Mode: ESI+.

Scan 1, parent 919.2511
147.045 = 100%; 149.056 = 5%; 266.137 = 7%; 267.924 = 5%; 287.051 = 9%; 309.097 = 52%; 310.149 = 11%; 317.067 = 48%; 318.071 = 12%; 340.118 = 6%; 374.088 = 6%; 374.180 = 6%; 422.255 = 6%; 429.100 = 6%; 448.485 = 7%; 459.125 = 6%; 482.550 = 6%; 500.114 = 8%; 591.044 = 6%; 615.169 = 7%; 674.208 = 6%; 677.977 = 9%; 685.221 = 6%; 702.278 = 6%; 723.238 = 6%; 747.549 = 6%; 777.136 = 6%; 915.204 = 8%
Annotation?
Tentative composition C42H47O23+. Confidence 0.87. Eluted at 177 s.
Assigned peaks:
- 615.169 = C30H31O14+
- 591.044 = C21H19O20+
- 317.067 = C16H13O7+
- 309.097 = C15H17O7+
- 147.045 = C9H7O2+

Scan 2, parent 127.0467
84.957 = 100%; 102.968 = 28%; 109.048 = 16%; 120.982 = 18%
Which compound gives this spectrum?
Reads as inorganic or metal-containing ion. This scan alone may not settle the call. Confidence 0.51. Eluted at 72 s.

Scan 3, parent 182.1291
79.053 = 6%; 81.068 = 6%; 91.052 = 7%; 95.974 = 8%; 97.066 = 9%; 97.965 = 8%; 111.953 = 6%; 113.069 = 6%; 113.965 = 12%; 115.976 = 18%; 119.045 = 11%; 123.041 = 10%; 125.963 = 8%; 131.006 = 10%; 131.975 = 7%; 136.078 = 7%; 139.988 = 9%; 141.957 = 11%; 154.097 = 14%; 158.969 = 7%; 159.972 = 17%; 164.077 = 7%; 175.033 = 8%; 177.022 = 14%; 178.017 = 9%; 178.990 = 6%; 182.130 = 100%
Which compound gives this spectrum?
Tentative composition C9H16N3O+. The call may need more than this one scan. Eluted at 51 s.

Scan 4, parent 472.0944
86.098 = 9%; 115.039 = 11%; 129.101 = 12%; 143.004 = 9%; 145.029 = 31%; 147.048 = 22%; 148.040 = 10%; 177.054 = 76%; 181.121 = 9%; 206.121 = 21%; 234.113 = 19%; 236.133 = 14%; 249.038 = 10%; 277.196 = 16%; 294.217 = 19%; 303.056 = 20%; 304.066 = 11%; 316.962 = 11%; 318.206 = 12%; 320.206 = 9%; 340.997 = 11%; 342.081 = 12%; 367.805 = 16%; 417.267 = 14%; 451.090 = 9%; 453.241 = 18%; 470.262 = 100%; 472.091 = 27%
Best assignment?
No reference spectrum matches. No confident formula. Small ions: 86.098 C5H12N+. Eluted at 170 s.

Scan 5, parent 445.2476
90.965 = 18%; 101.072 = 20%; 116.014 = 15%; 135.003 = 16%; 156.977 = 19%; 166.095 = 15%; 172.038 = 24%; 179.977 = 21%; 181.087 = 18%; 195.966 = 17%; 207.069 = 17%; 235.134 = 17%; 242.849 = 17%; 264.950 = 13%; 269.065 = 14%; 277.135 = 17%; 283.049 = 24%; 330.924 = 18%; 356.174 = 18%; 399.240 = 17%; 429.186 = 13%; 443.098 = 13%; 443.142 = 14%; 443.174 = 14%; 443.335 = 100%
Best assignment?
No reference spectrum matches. No confident formula. Losses from the precursor: CH2O2 to 399.240. Small ions: 101.072 C4H9N2O+. Eluted at 523 s.

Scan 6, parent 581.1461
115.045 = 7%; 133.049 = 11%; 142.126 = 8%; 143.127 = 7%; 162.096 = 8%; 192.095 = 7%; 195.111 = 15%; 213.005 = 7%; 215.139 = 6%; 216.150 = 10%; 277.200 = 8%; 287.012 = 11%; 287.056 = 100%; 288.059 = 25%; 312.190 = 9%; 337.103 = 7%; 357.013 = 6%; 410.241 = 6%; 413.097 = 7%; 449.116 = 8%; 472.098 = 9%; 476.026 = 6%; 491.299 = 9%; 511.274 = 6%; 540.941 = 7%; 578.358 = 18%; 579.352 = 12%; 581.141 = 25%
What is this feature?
Tentative composition C26H29O15+. This scan alone may not settle the call. Confidence 0.86. Eluted at 171 s.
Assigned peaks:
- 413.097 = C14H21O14+
- 287.056 = C15H11O6+
- 213.005 = C8H5O7+
- 133.049 = C5H9O4+

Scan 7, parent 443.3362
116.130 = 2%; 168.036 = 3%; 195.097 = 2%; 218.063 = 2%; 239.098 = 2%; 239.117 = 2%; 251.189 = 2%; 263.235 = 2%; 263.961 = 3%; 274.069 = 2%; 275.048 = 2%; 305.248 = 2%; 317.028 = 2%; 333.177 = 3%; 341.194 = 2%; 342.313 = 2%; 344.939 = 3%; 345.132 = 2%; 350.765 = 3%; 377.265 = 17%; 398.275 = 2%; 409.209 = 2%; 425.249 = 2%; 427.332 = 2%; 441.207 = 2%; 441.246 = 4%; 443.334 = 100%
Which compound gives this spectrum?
Tentative composition C23H48NaO6+. Another ion of the same compound would help confirm this. Eluted at 405 s.

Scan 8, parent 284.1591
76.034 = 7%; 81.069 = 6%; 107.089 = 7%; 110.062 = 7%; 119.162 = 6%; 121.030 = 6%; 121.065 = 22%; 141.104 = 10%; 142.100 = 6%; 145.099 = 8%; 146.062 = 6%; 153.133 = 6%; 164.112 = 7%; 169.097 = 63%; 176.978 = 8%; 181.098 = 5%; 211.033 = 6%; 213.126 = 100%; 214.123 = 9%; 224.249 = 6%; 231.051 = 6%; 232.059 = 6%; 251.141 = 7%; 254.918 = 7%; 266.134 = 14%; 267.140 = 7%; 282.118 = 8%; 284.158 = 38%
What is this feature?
Tentative composition C13H22N3O4+. This scan alone may not settle the call. Confidence 0.57. Eluted at 36 s.
Ranked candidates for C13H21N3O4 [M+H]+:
- Ala-Pro-Pro, CC(N)C(=O)N1CCCC1C(=O)N1CCCC1C(=O)O (0.18)
- Pro-Ala-Pro, CC(NC(=O)C1CCCN1)C(=O)N1CCCC1C(=O)O (0.03)
- none of these (0.79)
Assigned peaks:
- 284.158 = precursor
- 181.098 = C9H13N2O2+
- 169.097 = C8H13N2O2+
- 141.104 = C7H13N2O+
- 121.065 = C8H9O+
- 121.030 = C7H5O2+
- 81.069 = C6H9+

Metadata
Source: Homo sapiens
Mass spectrometer: impact
Material: feces
Extract: ethanol-water (9:1)
Time: day 18
Clinical group: healthy
Method: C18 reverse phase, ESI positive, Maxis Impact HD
Project: Malawi Legume Study
Accession: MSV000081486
